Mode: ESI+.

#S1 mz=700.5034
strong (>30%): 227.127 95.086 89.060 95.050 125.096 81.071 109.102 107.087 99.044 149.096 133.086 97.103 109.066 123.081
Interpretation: Fragments with one fitting formula: 109.102 C8H13+, 99.044 C5H7O2+, 95.086 C7H11+, 95.050 C6H7O+, 89.060 C4H9O2+, 81.071 C6H9+. No confident formula. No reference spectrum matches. tR 354 s.

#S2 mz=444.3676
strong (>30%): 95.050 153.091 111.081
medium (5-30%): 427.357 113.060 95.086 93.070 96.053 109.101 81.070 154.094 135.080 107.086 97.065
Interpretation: Tentative composition C25H50NO5+. tR 354 s.
Fragment ions: 81.070 = C6H9+ | 93.070 = C7H9+ | 95.050 = C6H7O+ | 95.086 = C7H11+ | 97.065 = C6H9O+ | 107.086 = C8H11+ | 109.101 = C8H13+ | 111.081 = C7H11O+ | 113.060 = C6H9O2+

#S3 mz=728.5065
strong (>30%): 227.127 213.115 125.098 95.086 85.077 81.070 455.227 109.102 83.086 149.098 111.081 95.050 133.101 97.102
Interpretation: Fragments with one fitting formula: 111.081 C7H11O+, 109.102 C8H13+, 97.102 C7H13+, 95.086 C7H11+, 95.050 C6H7O+, 85.077 C4H9N2+, 83.086 C6H11+, 81.070 C6H9+. No confident formula. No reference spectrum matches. tR 355 s.

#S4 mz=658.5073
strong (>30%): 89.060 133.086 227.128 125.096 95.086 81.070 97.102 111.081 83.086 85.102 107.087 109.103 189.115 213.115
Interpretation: Tentative composition C33H72NO11+. This scan alone may not settle the call. tR 355 s.
Fragment ions: 81.070 = C6H9+ | 83.086 = C6H11+ | 85.102 = C6H13+ | 89.060 = C4H9O2+ | 95.086 = C7H11+ | 97.102 = C7H13+ | 111.081 = C7H11O+ | 189.115 = C12H15NO+• | 213.115 = C14H15NO+• | 227.128 = C12H19O4+

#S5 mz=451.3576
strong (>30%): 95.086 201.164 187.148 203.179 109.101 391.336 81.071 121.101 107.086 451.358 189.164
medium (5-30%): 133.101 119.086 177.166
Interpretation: Likely methyl betulonate, C=C(C)C1CCC2(C(=O)OC)CCC3(C)C(CCC4C5(C)CCC(=O)C(C)(C)C5CCC43C)C12 (C31H48O3, [M+H-H2O]+). tR 356 s.
Fragment ions: 81.071 = C6H9+ | 95.086 = C7H11+ | 107.086 = C8H11+ | 109.101 = C8H13+ | 119.086 = C9H11+ | 187.148 = C14H19+ | 189.164 = C14H21+ | 201.164 = C15H21+ | 203.179 = C15H23+ | 391.336 = C29H43+ (C2H4O2 lost) | 451.358 = C31H47O2+ precursor
Chance of each structure for C31H48O3 [M+H-H2O]+: methyl betulonate, C=C(C)C1CCC2(C(=O)OC)CCC3(C)C(CCC4C5(C)CCC(=O)C(C)(C)C5CCC43C)C12: 0.72 | not listed: 0.28

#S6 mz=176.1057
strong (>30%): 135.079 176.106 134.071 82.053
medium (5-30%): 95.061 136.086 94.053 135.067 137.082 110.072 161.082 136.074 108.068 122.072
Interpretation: Fragments with one fitting formula: 161.082 C8H9N4+, 137.082 C6H9N4+, 136.086 C7H10N3+, 134.071 C7H8N3+, 122.072 C6H8N3+, 110.072 C5H8N3+. No confident formula. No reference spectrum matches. tR 357 s.

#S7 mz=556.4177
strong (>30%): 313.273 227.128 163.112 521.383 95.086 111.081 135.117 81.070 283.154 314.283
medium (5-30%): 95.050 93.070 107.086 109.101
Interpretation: Precursor loses H2O + NH3 to 521.383. Fragments with one fitting formula: 135.117 C10H15+, 111.081 C7H11O+, 109.101 C8H13+, 107.086 C8H11+, 95.086 C7H11+, 95.050 C6H7O+, 93.070 C7H9+, 81.070 C6H9+. No confident formula. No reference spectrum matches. tR 357 s.

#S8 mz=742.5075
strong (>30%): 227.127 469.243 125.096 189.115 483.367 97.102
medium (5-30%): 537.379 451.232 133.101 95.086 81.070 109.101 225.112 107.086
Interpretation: Fragments with one fitting formula: 109.101 C8H13+, 107.086 C8H11+, 97.102 C7H13+, 95.086 C7H11+, 81.070 C6H9+. No confident formula. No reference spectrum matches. tR 358 s.

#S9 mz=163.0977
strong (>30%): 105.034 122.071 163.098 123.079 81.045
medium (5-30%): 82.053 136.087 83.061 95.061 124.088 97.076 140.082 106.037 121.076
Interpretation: The ion is C8H11N4+. tR 358 s.
Fragment ions: 81.045 = C4H5N2+ (C4H6N2 lost) | 83.061 = C4H7N2+ (C4H4N2 lost) | 95.061 = C5H7N2+ (C3H4N2 lost) | 97.076 = C5H9N2+ (C3H2N2 lost) | 121.076 = C7H9N2+ (CH2N2 lost) | 122.071 = C6H8N3+ (C2H3N lost) | 124.088 = C6H10N3+ (C2HN lost) | 136.087 = C7H10N3+ (HCN lost) | 163.098 = C8H11N4+ precursor

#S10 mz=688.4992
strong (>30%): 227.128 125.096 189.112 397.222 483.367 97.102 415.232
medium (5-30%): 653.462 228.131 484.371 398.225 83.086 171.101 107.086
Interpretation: Tentative composition C37H70NO10+. tR 358 s.
Fragment ions: 83.086 = C6H11+ | 97.102 = C7H13+ | 107.086 = C8H11+ | 171.101 = C9H15O3+ | 189.112 = C9H17O4+ | 227.128 = C12H19O4+ | 415.232 = C21H35O8+ | 483.367 = C28H51O6+ | 653.462 = C37H65O9+ (H2O + NH3 lost)

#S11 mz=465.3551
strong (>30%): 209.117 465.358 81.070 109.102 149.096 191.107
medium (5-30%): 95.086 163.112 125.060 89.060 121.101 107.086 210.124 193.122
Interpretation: Fragments with one fitting formula: 163.112 C11H15O+, 125.060 C7H9O2+, 109.102 C8H13+, 107.086 C8H11+, 95.086 C7H11+, 89.060 C4H9O2+, 81.070 C6H9+. No confident formula. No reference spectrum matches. tR 358 s.

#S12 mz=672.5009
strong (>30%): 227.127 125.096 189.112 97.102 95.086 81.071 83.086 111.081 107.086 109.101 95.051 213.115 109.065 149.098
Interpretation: Fragments with one fitting formula: 111.081 C7H11O+, 109.101 C8H13+, 109.065 C7H9O+, 107.086 C8H11+, 97.102 C7H13+, 95.086 C7H11+, 83.086 C6H11+. No confident formula. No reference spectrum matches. tR 359 s.

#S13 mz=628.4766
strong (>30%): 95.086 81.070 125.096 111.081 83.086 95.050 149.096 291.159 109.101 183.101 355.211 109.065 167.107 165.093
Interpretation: Tentative composition C35H66NO8+. tR 359 s.
Fragment ions: 81.070 = C6H9+ | 83.086 = C6H11+ | 95.050 = C6H7O+ | 95.086 = C7H11+ | 109.065 = C7H9O+ | 109.101 = C8H13+ | 111.081 = C7H11O+ | 167.107 = C10H15O2+ | 183.101 = C10H15O3+ | 291.159 = C17H23O4+ | 355.211 = C19H31O6+

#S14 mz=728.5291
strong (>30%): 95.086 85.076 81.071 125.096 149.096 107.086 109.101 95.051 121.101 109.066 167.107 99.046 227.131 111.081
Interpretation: Fragments with one fitting formula: 111.081 C7H11O+, 109.101 C8H13+, 107.086 C8H11+, 95.086 C7H11+, 85.076 C4H9N2+, 81.071 C6H9+. No confident formula. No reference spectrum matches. tR 361 s.

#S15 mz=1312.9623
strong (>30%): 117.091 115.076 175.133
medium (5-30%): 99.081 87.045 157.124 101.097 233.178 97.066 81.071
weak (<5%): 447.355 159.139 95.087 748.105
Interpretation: Tentatively CC(O)COC(C)COC(C)COC(C)COC(C)COC(C)COC(C)COC(C)COC(C)COC(C)COC(C)COC(C)COC(C)COC(C)COC(C)COC(C)COC(C)COC(C)COC(C)COC(C)COC(C)COC(C)CO (C66H134O23, [M+NH4]+). tR 362 s.
Fragment ions: 99.081 = C6H11O+ | 115.076 = C6H11O2+ | 117.091 = C6H13O2+ | 175.133 = C9H19O3+ | 233.178 = C15H23NO+•
Chance of each structure for C66H134O23 [M+NH4]+: CC(O)COC(C)COC(C)COC(C)COC(C)COC(C)COC(C)COC(C)COC(C)COC(C)COC(C)COC(C)COC(C)COC(C)COC(C)COC(C)COC(C)COC(C)COC(C)COC(C)COC(C)COC(C)CO: 0.64 | not listed: 0.36

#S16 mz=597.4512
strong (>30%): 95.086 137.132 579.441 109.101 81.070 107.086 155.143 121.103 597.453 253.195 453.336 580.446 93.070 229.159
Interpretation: Tentative composition C38H61O5+. Another ion of the same compound would help confirm this. tR 362 s.
Fragment ions: 81.070 = C6H9+ | 93.070 = C7H9+ | 95.086 = C7H11+ | 107.086 = C8H11+ | 109.101 = C8H13+ | 137.132 = C10H17+ | 155.143 = C10H19O+ | 229.159 = C16H21O+ | 253.195 = C19H25+ | 453.336 = C30H45O3+ (C8H16O2 lost) | 579.441 = C38H59O4+ (H2O lost) | 597.453 = C38H61O5+ precursor

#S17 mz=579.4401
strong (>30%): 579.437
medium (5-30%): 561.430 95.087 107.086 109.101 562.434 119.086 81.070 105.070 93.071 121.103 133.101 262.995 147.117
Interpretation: Precursor loses H2O to 561.430. Fragments with one fitting formula: 147.117 C11H15+, 119.086 C9H11+, 109.101 C8H13+, 107.086 C8H11+, 105.070 C8H9+, 81.070 C6H9+. No confident formula. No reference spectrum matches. tR 362 s.

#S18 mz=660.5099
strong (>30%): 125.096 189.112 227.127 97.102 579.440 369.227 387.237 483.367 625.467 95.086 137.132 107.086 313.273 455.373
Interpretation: Fragments with one fitting formula: 137.132 C10H17+, 107.086 C8H11+, 97.102 C7H13+, 95.086 C7H11+. No confident formula. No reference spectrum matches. tR 363 s.

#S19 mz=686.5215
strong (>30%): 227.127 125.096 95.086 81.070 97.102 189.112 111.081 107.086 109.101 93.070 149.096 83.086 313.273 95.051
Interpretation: Fragments with one fitting formula: 111.081 C7H11O+, 109.101 C8H13+, 107.086 C8H11+, 97.102 C7H13+, 95.086 C7H11+, 93.070 C7H9+, 83.086 C6H11+, 81.070 C6H9+. No confident formula. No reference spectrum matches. tR 363 s.

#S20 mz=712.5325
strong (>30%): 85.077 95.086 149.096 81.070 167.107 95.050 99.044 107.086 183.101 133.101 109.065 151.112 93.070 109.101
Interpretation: Fragments with one fitting formula: 151.112 C10H15O+, 109.101 C8H13+, 109.065 C7H9O+, 107.086 C8H11+, 99.044 C5H7O2+, 95.086 C7H11+, 95.050 C6H7O+, 93.070 C7H9+, 85.077 C4H9N2+, 81.070 C6H9+. No confident formula. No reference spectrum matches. tR 364 s.

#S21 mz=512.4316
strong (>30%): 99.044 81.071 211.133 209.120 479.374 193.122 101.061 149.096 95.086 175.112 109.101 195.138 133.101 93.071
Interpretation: Fragments with one fitting formula: 109.101 C8H13+, 99.044 C5H7O2+, 95.086 C7H11+, 93.071 C7H9+. No confident formula. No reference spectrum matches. tR 365 s.

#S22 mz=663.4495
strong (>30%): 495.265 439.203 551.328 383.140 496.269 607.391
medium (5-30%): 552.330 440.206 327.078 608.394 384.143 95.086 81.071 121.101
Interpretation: Likely Tris(2,4-di-tert-butylphenyl)phosphate, CC(C)(C)c1ccc(OP(=O)(Oc2ccc(C(C)(C)C)cc2C(C)(C)C)Oc2ccc(C(C)(C)C)cc2C(C)(C)C)c(C(C)(C)C)c1 (C42H63O4P, [M+H]+). tR 365 s.
Fragment ions: 81.071 = C6H9+ | 95.086 = C7H11+ | 327.078 = C18H16O4P+ | 383.140 = C22H24O4P+ | 439.203 = C26H32O4P+ | 495.265 = C30H40O4P+ (C12H24 lost) | 551.328 = C34H48O4P+ (C8H16 lost) | 607.391 = C38H56O4P+ (C4H8 lost)
Chance of each structure for C42H63O4P [M+H]+: Tris(2,4-di-tert-butylphenyl)phosphate, CC(C)(C)c1ccc(OP(=O)(Oc2ccc(C(C)(C)C)cc2C(C)(C)C)Oc2ccc(C(C)(C)C)cc2C(C)(C)C)c(C(C)(C)C)c1: 0.80 | not listed: 0.20

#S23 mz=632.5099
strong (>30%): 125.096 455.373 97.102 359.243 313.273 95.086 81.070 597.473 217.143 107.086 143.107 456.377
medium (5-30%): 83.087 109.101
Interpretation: Tentative composition C35H70NO8+. tR 366 s.
Fragment ions: 81.070 = C6H9+ | 95.086 = C7H11+ | 97.102 = C7H13+ | 107.086 = C8H11+ | 109.101 = C8H13+ | 143.107 = C8H15O2+ | 217.143 = C11H21O4+ | 313.273 = C19H37O3+ | 359.243 = C19H35O6+ | 455.373 = C27H51O5+ (C8H19NO3 lost) | 597.473 = C35H65O7+ (H2O + NH3 lost)

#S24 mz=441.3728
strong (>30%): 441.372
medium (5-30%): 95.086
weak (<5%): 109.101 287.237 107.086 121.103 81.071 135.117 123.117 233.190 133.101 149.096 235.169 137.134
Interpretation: Ion C30H49O2+, likely [M+H]+ of C30H48O2; structure open. tR 367 s.
Fragment ions: 95.086 = C7H11+ | 107.086 = C8H11+ | 109.101 = C8H13+ | 123.117 = C9H15+ | 135.117 = C10H15+ | 233.190 = C16H25O+ | 235.169 = C15H23O2+ | 287.237 = C20H31O+ (C10H18O lost) | 441.372 = C30H49O2+ precursor

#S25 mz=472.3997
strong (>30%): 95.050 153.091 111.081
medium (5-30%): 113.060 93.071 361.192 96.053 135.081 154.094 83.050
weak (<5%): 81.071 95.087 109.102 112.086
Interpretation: Ion C27H54NO5+, likely [M+NH4]+ of C27H50O5; structure open. This scan alone may not settle the call. tR 367 s.
Fragment ions: 83.050 = C5H7O+ | 95.050 = C6H7O+ | 111.081 = C7H11O+ | 113.060 = C6H9O2+

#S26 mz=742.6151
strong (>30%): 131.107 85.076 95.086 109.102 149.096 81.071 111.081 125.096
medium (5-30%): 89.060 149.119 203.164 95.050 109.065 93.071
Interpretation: Fragments with one fitting formula: 131.107 C7H15O2+, 111.081 C7H11O+, 109.102 C8H13+, 109.065 C7H9O+, 95.086 C7H11+, 95.050 C6H7O+, 89.060 C4H9O2+, 85.076 C4H9N2+, 81.071 C6H9+. No confident formula. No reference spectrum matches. tR 367 s.

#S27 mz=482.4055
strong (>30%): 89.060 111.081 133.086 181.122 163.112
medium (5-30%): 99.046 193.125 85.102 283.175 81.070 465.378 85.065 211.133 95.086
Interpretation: Ion C25H56NO7+, likely [M+NH4]+ of C25H52O7; structure open. This scan alone may not settle the call. tR 368 s.
Fragment ions: 81.070 = C6H9+ | 85.065 = C5H9O+ | 85.102 = C6H13+ | 95.086 = C7H11+ | 111.081 = C7H11O+ | 163.112 = C11H15O+ | 181.122 = C11H17O2+ | 211.133 = C12H19O3+ | 283.175 = C12H27O7+ (C13H29N lost) | 465.378 = C25H53O7+ (NH3 lost)
Chance of each structure for C25H52O7 [M+NH4]+: CCCCCCCCCCCCCOCCOCCOCCOCCOCCOCCO: 0.30 | CC(C)CCCCCCCCCCOCCOCCOCCOCCOCCOCCO: 0.11 | not listed: 0.59

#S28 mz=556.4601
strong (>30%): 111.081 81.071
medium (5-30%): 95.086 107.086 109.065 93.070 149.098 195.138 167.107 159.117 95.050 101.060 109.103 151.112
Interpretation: Fragments with one fitting formula: 159.117 C12H15+, 151.112 C10H15O+, 111.081 C7H11O+, 109.065 C7H9O+, 107.086 C8H11+, 101.060 C5H9O2+, 95.086 C7H11+, 95.050 C6H7O+, 93.070 C7H9+. No confident formula. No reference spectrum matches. tR 368 s.

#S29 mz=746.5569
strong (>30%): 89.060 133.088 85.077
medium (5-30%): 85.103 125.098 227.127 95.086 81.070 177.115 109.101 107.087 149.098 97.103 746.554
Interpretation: Tentative composition C44H76NO8+. tR 369 s.

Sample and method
Source given for the study: Bike
MS platform: Q Exactive
Preparation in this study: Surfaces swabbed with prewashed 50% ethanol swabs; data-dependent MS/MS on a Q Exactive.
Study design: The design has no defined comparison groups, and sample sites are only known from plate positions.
Material: swab of bike, helmet or lock surface
Setting: bike and helmet surfaces
Extract: 50% ethanol swab
Project: Wide MS Course Human Habitat Group 1
